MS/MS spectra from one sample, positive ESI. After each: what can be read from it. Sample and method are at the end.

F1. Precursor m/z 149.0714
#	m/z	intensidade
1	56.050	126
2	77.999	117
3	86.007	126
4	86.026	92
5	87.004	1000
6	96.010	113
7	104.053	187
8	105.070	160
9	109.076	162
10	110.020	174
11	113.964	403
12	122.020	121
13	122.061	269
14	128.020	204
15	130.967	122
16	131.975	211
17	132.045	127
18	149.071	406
Tentative composition C8H9N2O+. Some main peaks are unassigned, so the spectrum may be mixed. Retention 0.5 min.

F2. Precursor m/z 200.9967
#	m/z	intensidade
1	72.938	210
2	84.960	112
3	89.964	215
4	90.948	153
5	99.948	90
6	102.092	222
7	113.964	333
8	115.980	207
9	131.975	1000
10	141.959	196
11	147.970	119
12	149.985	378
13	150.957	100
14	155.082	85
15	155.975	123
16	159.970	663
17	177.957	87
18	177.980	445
Likely inorganic or metal-containing ion. Estimated probability 0.80. Retention 0.3 min.

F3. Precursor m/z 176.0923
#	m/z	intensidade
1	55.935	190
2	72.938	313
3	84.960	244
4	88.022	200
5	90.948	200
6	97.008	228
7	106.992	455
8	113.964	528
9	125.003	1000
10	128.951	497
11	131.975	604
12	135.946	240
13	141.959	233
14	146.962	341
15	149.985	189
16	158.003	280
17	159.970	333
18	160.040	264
Tentative composition C7H14NO4+. Some main peaks are unassigned, so the spectrum may be mixed. Retention 0.4 min.

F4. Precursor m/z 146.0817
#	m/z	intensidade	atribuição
1	64.928	116
2	72.081	288	C4H10N+ (C2H2O3 lost)
3	74.060	146	C3H8NO+ (C3H4O2 lost)
4	82.065	163	C5H8N+ (CH2O2 + H2O lost)
5	83.049	164	C5H7O+ (CH5NO2 lost)
6	84.045	241	C4H6NO+ (C2H6O2 lost)
7	86.060	388	C4H8NO+ (C2H4O2 lost)
8	97.008	133
9	100.076	721	C5H10NO+ (CH2O2 lost)
10	101.060	166	C5H9O2+ (CH3NO lost)
11	102.055	108	C4H8NO2+ (C2H4O lost)
12	110.060	160	C6H8NO+ (2 H2O lost)
13	118.066	318
14	123.965	1000
15	128.071	275	C6H10NO2+ (H2O lost)
16	129.066	130
17	130.051	139	C5H8NO3+ (CH4 lost)
18	146.082	291	C6H12NO3+ precursor
C6H12NO3+; most likely C6H11NO3 as [M+H]+. No structure assigned. Estimated probability 0.89. Retention 0.5 min.

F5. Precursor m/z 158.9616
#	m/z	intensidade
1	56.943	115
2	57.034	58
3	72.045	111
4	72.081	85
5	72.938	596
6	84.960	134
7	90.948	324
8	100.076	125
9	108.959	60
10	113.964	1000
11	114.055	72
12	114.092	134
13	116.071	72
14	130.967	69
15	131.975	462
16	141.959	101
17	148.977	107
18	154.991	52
Likely inorganic or metal-containing ion. Estimated probability 0.80. Retention 0.1 min.

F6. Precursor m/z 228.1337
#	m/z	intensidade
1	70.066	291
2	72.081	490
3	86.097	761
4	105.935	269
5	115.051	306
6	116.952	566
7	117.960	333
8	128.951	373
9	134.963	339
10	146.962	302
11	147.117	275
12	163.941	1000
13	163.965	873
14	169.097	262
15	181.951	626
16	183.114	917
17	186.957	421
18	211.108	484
Tentative composition C10H18N3O3+. The call may need more than this one scan. Some main peaks are unassigned, so the spectrum may be mixed. Retention 0.2 min.

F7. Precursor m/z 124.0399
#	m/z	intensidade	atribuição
1	56.965	28
2	68.050	25	C4H6N+ (C2O2 lost)
3	79.018	58	C5H3O+ (CH3NO lost)
4	80.050	70	C5H6N+ (CO2 lost)
5	81.015	46
6	82.065	71
7	83.061	273
8	84.045	172
9	84.960	90
10	88.023	36
11	90.020	28
12	95.049	64
13	96.045	428	C5H6NO+ (CO lost)
14	97.048	29
15	97.076	27
16	98.060	29
17	108.045	50
18	124.040	1000	C6H6NO2+ precursor
Tentative composition C6H6NO2+. The call may need more than this one scan. Estimated probability 0.59. Retention 0.4 min.
Chance of each structure for C6H5NO2 [M+H]+: nicotinic acid, O=C(O)c1cccnc1: 0.28 | other: 0.72

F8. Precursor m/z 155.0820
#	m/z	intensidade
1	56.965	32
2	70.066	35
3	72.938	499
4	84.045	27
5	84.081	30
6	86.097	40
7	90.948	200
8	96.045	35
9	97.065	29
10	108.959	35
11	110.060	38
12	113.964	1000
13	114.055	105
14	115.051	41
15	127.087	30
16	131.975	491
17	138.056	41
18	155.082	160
The ion is C7H11N2O2+. Some main peaks are unassigned, so the spectrum may be mixed. Retention 0.4 min.

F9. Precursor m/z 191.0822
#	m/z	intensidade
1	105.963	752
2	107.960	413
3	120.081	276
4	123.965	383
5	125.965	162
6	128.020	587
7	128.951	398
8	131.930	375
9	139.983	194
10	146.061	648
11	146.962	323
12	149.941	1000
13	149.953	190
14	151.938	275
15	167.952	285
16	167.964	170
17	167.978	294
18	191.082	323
Tentative composition C10H11N2O2+. Some main peaks are unassigned, so the spectrum may be mixed. Retention 0.5 min.

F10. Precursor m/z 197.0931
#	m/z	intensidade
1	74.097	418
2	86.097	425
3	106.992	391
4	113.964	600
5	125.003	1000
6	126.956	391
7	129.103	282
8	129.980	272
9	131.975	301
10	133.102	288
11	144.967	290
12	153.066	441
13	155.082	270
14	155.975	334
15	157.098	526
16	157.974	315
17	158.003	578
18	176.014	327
Losses from the precursor: C2H2O to 155.082. Low-mass fragments fit 157.098 C7H13N2O2+, 155.082 C7H11N2O2+, 153.066 C7H9N2O2+, 133.102 C10H13+, 86.097 C5H12N+. Possible markers: 86.097 (leucine or isoleucine immonium). Formula: undetermined. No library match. Retention 0.5 min.

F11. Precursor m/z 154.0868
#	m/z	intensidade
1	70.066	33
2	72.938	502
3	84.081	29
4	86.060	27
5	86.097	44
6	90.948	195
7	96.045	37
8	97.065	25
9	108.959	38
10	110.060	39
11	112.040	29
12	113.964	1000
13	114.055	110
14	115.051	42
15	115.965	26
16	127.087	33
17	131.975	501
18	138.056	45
Tentative composition C8H12NO2+. This ion alone may not settle the call. Some main peaks are unassigned, so the spectrum may be mixed. Retention 0.2 min.

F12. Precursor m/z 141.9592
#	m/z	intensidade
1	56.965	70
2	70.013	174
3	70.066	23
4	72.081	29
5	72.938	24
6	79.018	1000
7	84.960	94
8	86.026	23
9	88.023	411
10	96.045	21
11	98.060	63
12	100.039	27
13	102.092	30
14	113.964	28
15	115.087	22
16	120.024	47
Formula: undetermined. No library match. Retention 0.3 min.

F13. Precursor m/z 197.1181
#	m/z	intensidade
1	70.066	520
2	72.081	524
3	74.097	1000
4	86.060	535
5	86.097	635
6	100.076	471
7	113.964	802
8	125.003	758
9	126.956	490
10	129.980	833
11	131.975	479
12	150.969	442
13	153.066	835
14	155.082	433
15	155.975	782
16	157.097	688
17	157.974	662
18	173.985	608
Low-mass fragments fit 157.097 C7H13N2O2+, 155.082 C7H11N2O2+, 153.066 C7H9N2O2+, 86.097 C5H12N+, 74.097 C4H12N+, 72.081 C4H10N+. Possible markers: 86.097 (leucine or isoleucine immonium). Formula: undetermined. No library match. Retention 0.2 min.

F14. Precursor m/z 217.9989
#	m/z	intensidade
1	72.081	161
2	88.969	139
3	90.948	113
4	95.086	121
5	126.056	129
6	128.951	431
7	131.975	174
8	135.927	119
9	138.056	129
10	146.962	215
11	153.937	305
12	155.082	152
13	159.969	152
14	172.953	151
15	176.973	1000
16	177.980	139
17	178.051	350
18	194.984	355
Formula: undetermined. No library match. Retention 0.4 min.

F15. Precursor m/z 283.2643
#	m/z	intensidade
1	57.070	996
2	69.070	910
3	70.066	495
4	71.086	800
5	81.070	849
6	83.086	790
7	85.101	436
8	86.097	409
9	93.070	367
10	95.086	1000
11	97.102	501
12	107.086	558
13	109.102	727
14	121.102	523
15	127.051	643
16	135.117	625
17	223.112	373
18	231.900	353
Low-mass fragments fit 109.102 C8H13+, 97.102 C7H13+, 95.086 C7H11+, 85.101 C6H13+, 83.086 C6H11+, 81.070 C6H9+, 71.086 C5H11+, 70.066 C4H8N+, 69.070 C5H9+, 57.070 C4H9+. Possible markers: 70.066 (proline immonium). Formula: undetermined. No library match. Retention 0.2 min.

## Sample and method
MS platform: Q Exactive
Run type: blank
Method: blank injection
Data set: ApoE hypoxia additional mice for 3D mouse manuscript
Tags: bile acids, murine
Repository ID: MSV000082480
